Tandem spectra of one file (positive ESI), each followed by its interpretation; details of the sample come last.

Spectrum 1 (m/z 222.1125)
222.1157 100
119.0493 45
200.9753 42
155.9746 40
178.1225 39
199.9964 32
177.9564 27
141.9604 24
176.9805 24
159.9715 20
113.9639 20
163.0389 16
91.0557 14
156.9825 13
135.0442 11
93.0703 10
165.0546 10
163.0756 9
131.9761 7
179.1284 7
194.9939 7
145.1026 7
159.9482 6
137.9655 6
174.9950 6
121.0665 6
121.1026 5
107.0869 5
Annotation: Precursor loses CO2 to 178.1225, C3H9N to 163.0389, C5H7NO3 to 93.0703. By mass alone: 145.1026 C11H13+, 93.0703 C7H9+. Formula: undetermined. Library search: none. Retention 3.5 min.

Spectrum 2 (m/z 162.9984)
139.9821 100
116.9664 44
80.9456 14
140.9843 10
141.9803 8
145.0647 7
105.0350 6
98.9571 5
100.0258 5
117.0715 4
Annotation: Reads as inorganic or metal-containing ion. Retention 3.5 min.

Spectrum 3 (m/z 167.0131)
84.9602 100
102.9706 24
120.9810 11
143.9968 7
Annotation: Reads as inorganic or metal-containing ion. Retention 3.4 min.

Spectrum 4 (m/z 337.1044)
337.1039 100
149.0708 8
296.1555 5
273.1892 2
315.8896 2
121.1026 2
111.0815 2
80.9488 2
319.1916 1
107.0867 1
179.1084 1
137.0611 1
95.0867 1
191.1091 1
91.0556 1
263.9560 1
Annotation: Tentative composition C18H18NaO5+. A better scan would help confirm this. Retention 3.4 min.

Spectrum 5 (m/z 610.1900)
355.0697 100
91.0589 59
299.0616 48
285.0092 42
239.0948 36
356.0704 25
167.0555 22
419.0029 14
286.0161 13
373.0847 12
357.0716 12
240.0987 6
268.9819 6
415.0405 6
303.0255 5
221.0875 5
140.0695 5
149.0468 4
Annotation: Reads as siloxane background ion. Retention 3.4 min.

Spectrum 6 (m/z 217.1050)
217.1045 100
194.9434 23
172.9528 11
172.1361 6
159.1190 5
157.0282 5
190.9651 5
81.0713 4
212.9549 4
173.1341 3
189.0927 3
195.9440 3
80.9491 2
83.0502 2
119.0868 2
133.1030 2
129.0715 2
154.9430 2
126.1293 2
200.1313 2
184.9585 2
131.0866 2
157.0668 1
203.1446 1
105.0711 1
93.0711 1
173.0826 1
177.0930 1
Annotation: By mass alone: 131.0866 C10H11+, 119.0868 C9H11+, 105.0711 C8H9+, 93.0711 C7H9+. Formula: undetermined. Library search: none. Retention 3.5 min.

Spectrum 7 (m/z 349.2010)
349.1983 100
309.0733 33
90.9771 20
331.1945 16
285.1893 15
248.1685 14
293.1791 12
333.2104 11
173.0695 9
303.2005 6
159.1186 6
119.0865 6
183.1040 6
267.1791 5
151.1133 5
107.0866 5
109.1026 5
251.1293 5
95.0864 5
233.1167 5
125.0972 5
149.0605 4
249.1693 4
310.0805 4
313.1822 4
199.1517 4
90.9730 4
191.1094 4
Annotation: Precursor loses 2 H2O to 313.1822. By mass alone: 125.0972 C8H13O+, 119.0865 C9H11+, 107.0866 C8H11+, 95.0864 C7H11+. Formula: undetermined. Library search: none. Retention 3.5 min.

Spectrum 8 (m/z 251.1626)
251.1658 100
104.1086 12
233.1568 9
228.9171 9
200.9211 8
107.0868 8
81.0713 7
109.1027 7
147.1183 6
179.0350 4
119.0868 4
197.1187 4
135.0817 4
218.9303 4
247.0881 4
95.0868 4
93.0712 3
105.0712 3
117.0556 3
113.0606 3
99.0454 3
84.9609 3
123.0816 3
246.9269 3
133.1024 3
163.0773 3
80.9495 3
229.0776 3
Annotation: Tentative composition C15H23O3+. A better scan would help confirm this. Retention 3.5 min.

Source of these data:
Species named by the depositors: Homo sapiens
Mass spectrometer: Q Exactive
Preparation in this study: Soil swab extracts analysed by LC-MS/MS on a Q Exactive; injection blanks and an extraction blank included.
Material: soil beneath corpse left hip
Treatment: corpse decomposition
Time: 6 days since placement
Setting: pine forest
Health: post rupture
Study: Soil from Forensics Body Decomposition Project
Tags: Corpse, Swab, Decomposition
